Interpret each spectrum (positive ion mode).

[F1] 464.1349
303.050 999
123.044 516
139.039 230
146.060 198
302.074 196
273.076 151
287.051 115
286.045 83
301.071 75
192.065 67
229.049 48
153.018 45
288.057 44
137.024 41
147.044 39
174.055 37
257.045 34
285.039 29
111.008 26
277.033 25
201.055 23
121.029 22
By mass alone: 139.039 C7H7O3+, 123.044 C7H7O2+. No formula scored well. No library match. Collision energy 27.5.

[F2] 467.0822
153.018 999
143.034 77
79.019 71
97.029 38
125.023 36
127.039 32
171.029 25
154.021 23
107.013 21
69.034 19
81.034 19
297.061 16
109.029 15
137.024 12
[M+H-H2O]+ of C20H20O14; a weak lead is O=C(OCC1OC(OC(=O)c2cc(O)c(O)c(O)c2)C(O)C(O)C1O)c1cc(O)c(O)c(O)c1 or something close to it. Likely class: Benzene and substituted derivatives. Collision energy 27.5.
Peak formulas, by exact mass: 79.019: C5H3O+; 143.034: C6H7O4+; 153.018: C7H5O4+
Ranked candidates for C20H20O14 [M+H-H2O]+: 10% Hamamelitannin, O=C(OCC1OC(O)C(O)(COC(=O)c2cc(O)c(O)c(O)c2)C1O)c1cc(O)c(O)c(O)c1; 9% O=C(OCC1OC(O)C(OC(=O)c2cc(O)c(O)c(O)c2)C(O)C1O)c1cc(O)c(O)c(O)c1; 8% O=C(OCC1OC(OC(=O)c2cc(O)c(O)c(O)c2)C(O)C(O)C1O)c1cc(O)c(O)c(O)c1; 6% O=CC(O)C(O)C(OC(=O)c1cc(O)c(O)c(O)c1)C(O)COC(=O)c1cc(O)c(O)c(O)c1; 4% O=C(OCC1OC(O)C(O)C(OC(=O)c2cc(O)c(O)c(O)c2)C1O)c1cc(O)c(O)c(O)c1; 63% not listed

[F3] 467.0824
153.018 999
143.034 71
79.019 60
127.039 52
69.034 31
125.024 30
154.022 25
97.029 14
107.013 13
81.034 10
[M+H-H2O]+ of C20H20O14; a weak lead is O=C(OCC1OC(OC(=O)c2cc(O)c(O)c(O)c2)C(O)C(O)C1O)c1cc(O)c(O)c(O)c1 or something close to it. Likely class: Benzene and substituted derivatives. Collision energy 27.5.
Peak formulas, by exact mass: 79.019: C5H3O+; 127.039: C6H7O3+; 143.034: C6H7O4+; 153.018: C7H5O4+
Ranked candidates for C20H20O14 [M+H-H2O]+: 10% Hamamelitannin, O=C(OCC1OC(O)C(O)(COC(=O)c2cc(O)c(O)c(O)c2)C1O)c1cc(O)c(O)c(O)c1; 9% O=C(OCC1OC(O)C(OC(=O)c2cc(O)c(O)c(O)c2)C(O)C1O)c1cc(O)c(O)c(O)c1; 8% O=C(OCC1OC(OC(=O)c2cc(O)c(O)c(O)c2)C(O)C(O)C1O)c1cc(O)c(O)c(O)c1; 6% O=CC(O)C(O)C(OC(=O)c1cc(O)c(O)c(O)c1)C(O)COC(=O)c1cc(O)c(O)c(O)c1; 4% O=C(OCC1OC(O)C(O)C(OC(=O)c2cc(O)c(O)c(O)c2)C1O)c1cc(O)c(O)c(O)c1; 63% not listed

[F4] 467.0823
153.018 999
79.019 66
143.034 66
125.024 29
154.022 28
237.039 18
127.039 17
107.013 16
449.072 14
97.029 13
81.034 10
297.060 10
[M+H-H2O]+ of C20H20O14; a weak lead is O=C(OCC1OC(OC(=O)c2cc(O)c(O)c(O)c2)C(O)C(O)C1O)c1cc(O)c(O)c(O)c1 or something close to it. Likely class: Benzene and substituted derivatives. Collision energy 27.5.
Peak formulas, by exact mass: 79.019: C5H3O+; 143.034: C6H7O4+; 153.018: C7H5O4+
Ranked candidates for C20H20O14 [M+H-H2O]+: 10% Hamamelitannin, O=C(OCC1OC(O)C(O)(COC(=O)c2cc(O)c(O)c(O)c2)C1O)c1cc(O)c(O)c(O)c1; 9% O=C(OCC1OC(O)C(OC(=O)c2cc(O)c(O)c(O)c2)C(O)C1O)c1cc(O)c(O)c(O)c1; 8% O=C(OCC1OC(OC(=O)c2cc(O)c(O)c(O)c2)C(O)C(O)C1O)c1cc(O)c(O)c(O)c1; 6% O=CC(O)C(O)C(OC(=O)c1cc(O)c(O)c(O)c1)C(O)COC(=O)c1cc(O)c(O)c(O)c1; 4% O=C(OCC1OC(O)C(O)C(OC(=O)c2cc(O)c(O)c(O)c2)C1O)c1cc(O)c(O)c(O)c1; 63% not listed

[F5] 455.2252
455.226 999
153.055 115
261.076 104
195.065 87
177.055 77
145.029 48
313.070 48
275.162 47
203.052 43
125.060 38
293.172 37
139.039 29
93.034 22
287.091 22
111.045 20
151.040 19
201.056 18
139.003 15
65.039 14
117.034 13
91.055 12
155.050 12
Ion formula probably C21H36NaO9+. Collision energy 27.5.
Peak formulas, by exact mass: 65.039: C5H5+; 91.055: C7H7+; 93.034: C6H5O+; 111.045: C6H7O2+; 117.034: C8H5O+; 125.060: C7H9O2+; 139.039: C7H7O3+; 145.029: C9H5O2+; 151.040: C8H7O3+; 153.055: C8H9O3+; 155.050: C11H7O+; 177.055: C10H9O3+; 195.065: C10H11O4+; 201.056: C12H9O3+; 203.052: C6H12NaO6+; 275.162: C15H24NaO3+ loss of C6H12O6; 293.172: C15H26NaO4+ loss of C6H10O5; 455.226: C21H36NaO9+ (precursor)

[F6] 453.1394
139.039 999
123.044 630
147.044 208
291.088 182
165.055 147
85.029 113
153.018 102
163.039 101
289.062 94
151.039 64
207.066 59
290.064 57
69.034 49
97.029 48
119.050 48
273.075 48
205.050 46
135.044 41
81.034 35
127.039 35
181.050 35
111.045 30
[M+H]+ of C21H24O11; a weak lead is Catechin 7-O-glucopyranoside, OCC1OC(Oc2cc(O)c3c(c2)OC(c2ccc(O)c(O)c2)C(O)C3)C(O)C(O)C1O or something close to it. Likely class: Flavonoids. Collision energy 27.5.
Peak formulas, by exact mass: 69.034: C4H5O+; 85.029: C4H5O2+; 97.029: C5H5O2+; 119.050: C8H7O+; 123.044: C7H7O2+; 135.044: C8H7O2+; 139.039: C7H7O3+; 147.044: C9H7O2+; 151.039: C8H7O3+; 153.018: C7H5O4+; 163.039: C9H7O3+; 165.055: C9H9O3+; 205.050: C11H9O4+; 207.066: C11H11O4+; 273.075: C15H13O5+ loss of C6H12O6
Ranked candidates for C21H24O11 [M+H]+: 9% Catechin 7-O-glucopyranoside, OCC1OC(Oc2cc(O)c3c(c2)OC(c2ccc(O)c(O)c2)C(O)C3)C(O)C(O)C1O; 5% Catechin-5-O-glucoside, OCC1OC(Oc2cc(O)cc3c2CC(O)C(c2ccc(O)c(O)c2)O3)C(O)C(O)C1O; 86% not listed

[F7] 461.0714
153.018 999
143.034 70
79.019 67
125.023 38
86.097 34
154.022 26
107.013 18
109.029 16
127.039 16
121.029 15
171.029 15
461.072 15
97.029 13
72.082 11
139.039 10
[M+H-H2O]+ of C21H18O13; a weak lead is O=C(O)C1=CC(O)C(OC(=O)c2cc(O)c(O)c(O)c2)C(OC(=O)c2cc(O)c(O)c(O)c2)C1 or something close to it. Collision energy 27.5.
Peak formulas, by exact mass: 79.019: C5H3O+; 143.034: C6H7O4+; 153.018: C7H5O4+; 461.072: C21H17O12+ (precursor)

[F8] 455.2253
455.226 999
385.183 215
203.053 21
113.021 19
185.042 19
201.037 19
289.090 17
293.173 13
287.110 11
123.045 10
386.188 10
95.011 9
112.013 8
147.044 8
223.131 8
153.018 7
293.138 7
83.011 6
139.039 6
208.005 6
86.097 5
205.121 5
Ion formula probably C21H36NaO9+. Collision energy 27.5.
Peak formulas, by exact mass: 95.011: C3H4NaO2+; 113.021: C3H6NaO3+; 123.045: C7H7O2+; 185.042: C6H10NaO5+; 201.037: C6H10NaO6+; 203.053: C6H12NaO6+; 287.110: C11H20NaO7+ loss of C10H16O2; 289.090: C10H18NaO8+ loss of C11H18O; 293.173: C15H26NaO4+ loss of C6H10O5; 385.183: C17H30NaO8+ loss of C4H6O; 455.226: C21H36NaO9+ (precursor)

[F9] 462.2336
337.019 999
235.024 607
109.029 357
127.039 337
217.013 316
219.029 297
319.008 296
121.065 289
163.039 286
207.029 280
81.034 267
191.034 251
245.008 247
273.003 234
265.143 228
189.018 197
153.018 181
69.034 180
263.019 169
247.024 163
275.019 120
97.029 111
Ion formula probably C21H36NO10+. Collision energy 27.5.
Peak formulas, by exact mass: 69.034: C4H5O+; 81.034: C5H5O+; 97.029: C5H5O2+; 109.029: C6H5O2+; 121.065: C8H9O+; 127.039: C6H7O3+; 153.018: C7H5O4+; 163.039: C9H7O3+; 191.034: C10H7O4+; 207.029: C10H7O5+; 219.029: C11H7O5+; 235.024: C11H7O6+; 247.024: C12H7O6+; 265.143: C15H21O4+ loss of C6H15NO6

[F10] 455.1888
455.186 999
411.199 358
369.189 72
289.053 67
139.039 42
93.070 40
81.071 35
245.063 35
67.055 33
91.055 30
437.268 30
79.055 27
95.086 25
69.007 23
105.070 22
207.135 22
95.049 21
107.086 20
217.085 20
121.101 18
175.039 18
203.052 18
Precursor loses CO2 to 411.199, C3H2O3 to 369.189. By mass alone: 139.039 C7H7O3+, 121.101 C9H13+, 107.086 C8H11+, 105.070 C8H9+, 95.049 C6H7O+, 93.070 C7H9+, 91.055 C7H7+. No formula scored well. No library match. Collision energy 27.5.

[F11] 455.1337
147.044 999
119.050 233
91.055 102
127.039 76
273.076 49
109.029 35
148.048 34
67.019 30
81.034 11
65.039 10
Ion formula probably C24H23O9+. Collision energy 27.5.
Peak formulas, by exact mass: 91.055: C7H7+; 119.050: C8H7O+; 127.039: C6H7O3+; 147.044: C9H7O2+; 273.076: C15H13O5+ loss of C9H10O4

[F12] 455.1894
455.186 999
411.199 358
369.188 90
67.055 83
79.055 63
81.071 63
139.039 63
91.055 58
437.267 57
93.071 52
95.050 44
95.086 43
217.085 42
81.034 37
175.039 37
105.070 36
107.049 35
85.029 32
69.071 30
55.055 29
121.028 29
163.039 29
Precursor loses CO2 to 411.199. By mass alone: 139.039 C7H7O3+, 107.049 C7H7O+, 105.070 C8H9+, 95.086 C7H11+, 95.050 C6H7O+, 91.055 C7H7+, 85.029 C4H5O2+, 81.034 C5H5O+. Candidate ion formulas, none certain: C20H32NaO10+ (score 0.16, explains 62%). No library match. Collision energy 27.5.

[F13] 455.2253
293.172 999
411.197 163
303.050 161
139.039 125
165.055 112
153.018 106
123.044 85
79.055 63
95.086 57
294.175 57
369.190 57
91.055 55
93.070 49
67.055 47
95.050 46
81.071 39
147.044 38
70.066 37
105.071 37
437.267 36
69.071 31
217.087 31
Precursor loses C6H10O5 to 293.172. By mass alone: 139.039 C7H7O3+, 123.044 C7H7O2+, 95.086 C7H11+, 91.055 C7H7+. Candidate ion formulas, none certain: C21H36NaO9+ (score 0.20, explains 65%). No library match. Collision energy 27.5.

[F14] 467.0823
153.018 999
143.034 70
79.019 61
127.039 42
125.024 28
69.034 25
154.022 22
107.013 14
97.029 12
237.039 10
[M+H-H2O]+ of C20H20O14; a weak lead is O=C(OCC1OC(OC(=O)c2cc(O)c(O)c(O)c2)C(O)C(O)C1O)c1cc(O)c(O)c(O)c1 or something close to it. Likely class: Benzene and substituted derivatives. Collision energy 27.5.
Peak formulas, by exact mass: 79.019: C5H3O+; 127.039: C6H7O3+; 143.034: C6H7O4+; 153.018: C7H5O4+
Ranked candidates for C20H20O14 [M+H-H2O]+: 10% Hamamelitannin, O=C(OCC1OC(O)C(O)(COC(=O)c2cc(O)c(O)c(O)c2)C1O)c1cc(O)c(O)c(O)c1; 9% O=C(OCC1OC(O)C(OC(=O)c2cc(O)c(O)c(O)c2)C(O)C1O)c1cc(O)c(O)c(O)c1; 8% O=C(OCC1OC(OC(=O)c2cc(O)c(O)c(O)c2)C(O)C(O)C1O)c1cc(O)c(O)c(O)c1; 6% O=CC(O)C(O)C(OC(=O)c1cc(O)c(O)c(O)c1)C(O)COC(=O)c1cc(O)c(O)c(O)c1; 4% O=C(OCC1OC(O)C(O)C(OC(=O)c2cc(O)c(O)c(O)c2)C1O)c1cc(O)c(O)c(O)c1; 63% not listed

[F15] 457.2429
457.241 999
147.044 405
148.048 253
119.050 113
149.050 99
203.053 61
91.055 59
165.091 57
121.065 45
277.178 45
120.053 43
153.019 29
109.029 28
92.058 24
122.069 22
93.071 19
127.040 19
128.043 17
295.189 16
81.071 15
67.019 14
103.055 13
By mass alone: 121.065 C8H9O+, 91.055 C7H7+. No formula scored well. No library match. Collision energy 27.5.

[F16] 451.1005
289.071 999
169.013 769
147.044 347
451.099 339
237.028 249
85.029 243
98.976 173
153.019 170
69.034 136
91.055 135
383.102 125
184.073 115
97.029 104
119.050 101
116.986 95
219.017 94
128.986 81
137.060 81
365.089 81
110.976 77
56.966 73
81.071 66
By mass alone: 97.029 C5H5O2+, 91.055 C7H7+. No formula scored well. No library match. Collision energy 27.5.

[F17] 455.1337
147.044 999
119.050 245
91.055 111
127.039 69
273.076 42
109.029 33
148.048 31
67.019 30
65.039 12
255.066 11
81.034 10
Ion formula probably C24H23O9+. Collision energy 27.5.
Peak formulas, by exact mass: 91.055: C7H7+; 119.050: C8H7O+; 127.039: C6H7O3+; 147.044: C9H7O2+; 273.076: C15H13O5+ loss of C9H10O4

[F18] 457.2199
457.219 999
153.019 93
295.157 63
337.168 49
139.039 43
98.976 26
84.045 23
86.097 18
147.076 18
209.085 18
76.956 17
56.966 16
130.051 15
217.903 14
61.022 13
By mass alone: 139.039 C7H7O3+, 84.045 C4H6NO+. No formula scored well. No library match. Collision energy 27.5.

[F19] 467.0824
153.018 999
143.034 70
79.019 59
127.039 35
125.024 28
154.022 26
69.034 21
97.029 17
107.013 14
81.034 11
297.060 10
[M+H-H2O]+ of C20H20O14; a weak lead is O=C(OCC1OC(OC(=O)c2cc(O)c(O)c(O)c2)C(O)C(O)C1O)c1cc(O)c(O)c(O)c1 or something close to it. Likely class: Benzene and substituted derivatives. Collision energy 27.5.
Peak formulas, by exact mass: 79.019: C5H3O+; 143.034: C6H7O4+; 153.018: C7H5O4+
Ranked candidates for C20H20O14 [M+H-H2O]+: 10% Hamamelitannin, O=C(OCC1OC(O)C(O)(COC(=O)c2cc(O)c(O)c(O)c2)C1O)c1cc(O)c(O)c(O)c1; 9% O=C(OCC1OC(O)C(OC(=O)c2cc(O)c(O)c(O)c2)C(O)C1O)c1cc(O)c(O)c(O)c1; 8% O=C(OCC1OC(OC(=O)c2cc(O)c(O)c(O)c2)C(O)C(O)C1O)c1cc(O)c(O)c(O)c1; 6% O=CC(O)C(O)C(OC(=O)c1cc(O)c(O)c(O)c1)C(O)COC(=O)c1cc(O)c(O)c(O)c1; 4% O=C(OCC1OC(O)C(O)C(OC(=O)c2cc(O)c(O)c(O)c2)C1O)c1cc(O)c(O)c(O)c1; 63% not listed

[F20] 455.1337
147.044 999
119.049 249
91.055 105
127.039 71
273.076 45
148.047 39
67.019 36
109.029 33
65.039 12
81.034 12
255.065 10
Ion formula probably C24H23O9+. Collision energy 27.5.
Peak formulas, by exact mass: 91.055: C7H7+; 119.049: C8H7O+; 127.039: C6H7O3+; 147.044: C9H7O2+; 273.076: C15H13O5+ loss of C9H10O4

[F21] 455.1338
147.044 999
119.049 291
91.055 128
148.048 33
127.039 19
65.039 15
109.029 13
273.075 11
Ion formula probably C24H23O9+. Collision energy 27.5.
Peak formulas, by exact mass: 91.055: C7H7+; 119.049: C8H7O+; 147.044: C9H7O2+

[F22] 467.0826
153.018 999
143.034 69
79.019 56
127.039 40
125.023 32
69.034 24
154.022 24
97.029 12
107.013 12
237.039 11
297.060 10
[M+H-H2O]+ of C20H20O14; a weak lead is O=C(OCC1OC(OC(=O)c2cc(O)c(O)c(O)c2)C(O)C(O)C1O)c1cc(O)c(O)c(O)c1 or something close to it. Likely class: Benzene and substituted derivatives. Collision energy 27.5.
Peak formulas, by exact mass: 79.019: C5H3O+; 127.039: C6H7O3+; 143.034: C6H7O4+; 153.018: C7H5O4+
Ranked candidates for C20H20O14 [M+H-H2O]+: 10% Hamamelitannin, O=C(OCC1OC(O)C(O)(COC(=O)c2cc(O)c(O)c(O)c2)C1O)c1cc(O)c(O)c(O)c1; 9% O=C(OCC1OC(O)C(OC(=O)c2cc(O)c(O)c(O)c2)C(O)C1O)c1cc(O)c(O)c(O)c1; 8% O=C(OCC1OC(OC(=O)c2cc(O)c(O)c(O)c2)C(O)C(O)C1O)c1cc(O)c(O)c(O)c1; 6% O=CC(O)C(O)C(OC(=O)c1cc(O)c(O)c(O)c1)C(O)COC(=O)c1cc(O)c(O)c(O)c1; 4% O=C(OCC1OC(O)C(O)C(OC(=O)c2cc(O)c(O)c(O)c2)C1O)c1cc(O)c(O)c(O)c1; 63% not listed

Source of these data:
Source given for the study: Persicaria chinensis
Acquired on: Q Exactive
Project: Reference metabolome of Persicaria chinensis, several tissues, redundant spectra removed
